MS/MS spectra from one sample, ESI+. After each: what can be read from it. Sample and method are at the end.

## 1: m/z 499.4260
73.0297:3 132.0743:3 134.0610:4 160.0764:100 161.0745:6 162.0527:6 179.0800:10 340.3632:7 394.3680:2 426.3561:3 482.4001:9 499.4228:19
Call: Tentative formulas, best first: C32H55N2O2+, score 0.92. Top candidate: [M+H]+ of C32H54N2O2. Under C32H55N2O2+: main product ions: 482.4001 C32H52NO2+, 160.0764 C10H10NO+. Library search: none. Elutes at 405 s.

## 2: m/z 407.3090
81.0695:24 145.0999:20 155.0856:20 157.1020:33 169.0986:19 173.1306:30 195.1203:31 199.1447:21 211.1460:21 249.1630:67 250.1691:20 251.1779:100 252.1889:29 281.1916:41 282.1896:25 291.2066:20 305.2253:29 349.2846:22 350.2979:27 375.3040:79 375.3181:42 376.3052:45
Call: Small ions: 157.1020 C12H13+, 155.0856 C12H11+, 81.0695 C6H9+. No formula scored well. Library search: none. Elutes at 413 s.

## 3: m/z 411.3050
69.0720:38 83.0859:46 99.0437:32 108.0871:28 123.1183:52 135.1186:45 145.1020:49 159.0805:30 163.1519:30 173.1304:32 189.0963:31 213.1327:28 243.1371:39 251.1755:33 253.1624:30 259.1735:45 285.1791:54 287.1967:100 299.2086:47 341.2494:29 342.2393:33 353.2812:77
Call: Small ions: 145.1020 C11H13+, 83.0859 C6H11+. No formula scored well. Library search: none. Elutes at 411 s.

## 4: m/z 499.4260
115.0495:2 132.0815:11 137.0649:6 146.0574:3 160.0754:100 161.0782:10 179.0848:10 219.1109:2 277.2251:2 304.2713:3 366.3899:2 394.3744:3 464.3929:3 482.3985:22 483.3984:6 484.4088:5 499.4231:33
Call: Neutral losses: NH3 to 482.3985. Tentative formulas, best first: C32H55N2O2+, score 0.96. Top candidate: [M+H]+ of C32H54N2O2. Under C32H55N2O2+: fragment formulas: 482.3985 C32H52NO2+, 160.0754 C10H10NO+, 132.0815 C9H10N+. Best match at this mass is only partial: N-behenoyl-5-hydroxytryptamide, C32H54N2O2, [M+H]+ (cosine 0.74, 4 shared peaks). Elutes at 405 s.

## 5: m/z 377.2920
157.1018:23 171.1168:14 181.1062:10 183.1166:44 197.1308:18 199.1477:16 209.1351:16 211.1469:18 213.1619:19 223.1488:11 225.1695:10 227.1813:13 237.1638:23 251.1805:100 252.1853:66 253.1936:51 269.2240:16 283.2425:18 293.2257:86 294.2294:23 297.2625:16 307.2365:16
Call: Small ions: 171.1168 C13H15+, 157.1018 C12H13+. No formula scored well. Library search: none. Elutes at 413 s.

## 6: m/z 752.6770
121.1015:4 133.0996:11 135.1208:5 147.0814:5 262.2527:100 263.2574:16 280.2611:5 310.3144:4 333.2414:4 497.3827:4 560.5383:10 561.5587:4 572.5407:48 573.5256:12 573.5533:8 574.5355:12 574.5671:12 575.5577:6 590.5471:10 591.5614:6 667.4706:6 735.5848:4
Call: Tentative composition C46H90NO6+. Elutes at 410 s.
Peak formulas, by exact mass: 574.5355: C38H70O3+•; 497.3827: C29H53O6+; 262.2527: C18H32N+; 147.0814: C10H11O+; 121.1015: C9H13+

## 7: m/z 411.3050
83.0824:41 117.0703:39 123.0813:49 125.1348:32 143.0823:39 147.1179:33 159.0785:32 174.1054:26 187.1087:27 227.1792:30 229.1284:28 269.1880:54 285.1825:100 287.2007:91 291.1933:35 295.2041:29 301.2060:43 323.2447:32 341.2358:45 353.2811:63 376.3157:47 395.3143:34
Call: Small ions: 123.0813 C8H11O+, 117.0703 C9H9+. No formula scored well. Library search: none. Elutes at 412 s.

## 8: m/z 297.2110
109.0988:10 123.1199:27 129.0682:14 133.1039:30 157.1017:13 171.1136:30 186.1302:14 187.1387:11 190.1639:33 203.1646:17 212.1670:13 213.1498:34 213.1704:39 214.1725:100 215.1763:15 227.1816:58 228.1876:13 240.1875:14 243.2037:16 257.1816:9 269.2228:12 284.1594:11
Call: No formula scored well. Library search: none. Elutes at 406 s.

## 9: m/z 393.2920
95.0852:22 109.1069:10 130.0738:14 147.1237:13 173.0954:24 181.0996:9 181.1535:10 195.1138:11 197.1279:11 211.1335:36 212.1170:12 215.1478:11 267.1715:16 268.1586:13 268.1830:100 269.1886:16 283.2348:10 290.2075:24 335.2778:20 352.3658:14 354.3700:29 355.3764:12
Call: Small ions: 147.1237 C5H15N4O+, 95.0852 C7H11+. No formula scored well. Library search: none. Elutes at 412 s.

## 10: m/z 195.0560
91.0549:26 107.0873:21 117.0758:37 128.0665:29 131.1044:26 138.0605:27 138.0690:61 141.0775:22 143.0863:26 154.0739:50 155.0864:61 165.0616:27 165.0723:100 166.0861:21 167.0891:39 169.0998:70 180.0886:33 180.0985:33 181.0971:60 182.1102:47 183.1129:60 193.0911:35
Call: Small ions: 143.0863 C11H11+, 91.0549 C7H7+. No formula scored well. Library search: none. Elutes at 405 s.

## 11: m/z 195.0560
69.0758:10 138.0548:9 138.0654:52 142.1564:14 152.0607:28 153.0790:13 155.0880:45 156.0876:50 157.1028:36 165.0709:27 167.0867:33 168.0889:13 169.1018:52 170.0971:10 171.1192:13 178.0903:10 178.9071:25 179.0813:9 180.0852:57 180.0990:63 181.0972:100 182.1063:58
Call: No formula scored well. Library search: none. Elutes at 406 s.

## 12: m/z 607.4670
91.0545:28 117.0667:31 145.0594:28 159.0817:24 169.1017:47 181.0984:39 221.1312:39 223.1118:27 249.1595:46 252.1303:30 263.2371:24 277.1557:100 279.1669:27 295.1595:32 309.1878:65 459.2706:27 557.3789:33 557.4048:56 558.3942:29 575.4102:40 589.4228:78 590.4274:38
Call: Small ions: 169.1017 C13H13+, 91.0545 C7H7+. No formula scored well. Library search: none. Elutes at 409 s.

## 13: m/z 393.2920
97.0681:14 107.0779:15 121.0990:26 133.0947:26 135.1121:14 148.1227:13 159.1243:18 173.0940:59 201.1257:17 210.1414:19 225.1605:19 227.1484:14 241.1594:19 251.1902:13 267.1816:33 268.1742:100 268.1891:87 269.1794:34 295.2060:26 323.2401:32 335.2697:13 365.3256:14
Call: Small ions: 159.1243 C6H15N4O+. No formula scored well. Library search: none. Elutes at 411 s.

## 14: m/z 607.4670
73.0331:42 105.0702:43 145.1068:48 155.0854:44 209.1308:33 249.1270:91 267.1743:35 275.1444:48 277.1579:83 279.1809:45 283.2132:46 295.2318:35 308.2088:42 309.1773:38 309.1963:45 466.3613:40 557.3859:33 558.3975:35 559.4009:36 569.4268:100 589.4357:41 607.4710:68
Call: Small ions: 155.0854 C12H11+, 105.0702 C8H9+. No formula scored well. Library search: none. Elutes at 411 s.

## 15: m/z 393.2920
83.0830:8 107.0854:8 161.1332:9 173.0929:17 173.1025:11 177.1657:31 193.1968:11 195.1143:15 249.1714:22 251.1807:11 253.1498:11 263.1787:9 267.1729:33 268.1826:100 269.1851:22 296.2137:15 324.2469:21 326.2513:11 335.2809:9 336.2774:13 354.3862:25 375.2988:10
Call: Small ions: 161.1332 C12H17+, 107.0854 C8H11+. No formula scored well. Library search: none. Elutes at 410 s.

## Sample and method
Instrument: Xevo TQ MS
Study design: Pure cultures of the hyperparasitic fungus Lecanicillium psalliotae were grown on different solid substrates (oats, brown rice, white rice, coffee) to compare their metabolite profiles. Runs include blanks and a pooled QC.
Run type: blank
Title: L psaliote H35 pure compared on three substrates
Tags: Hyperparasite fungi
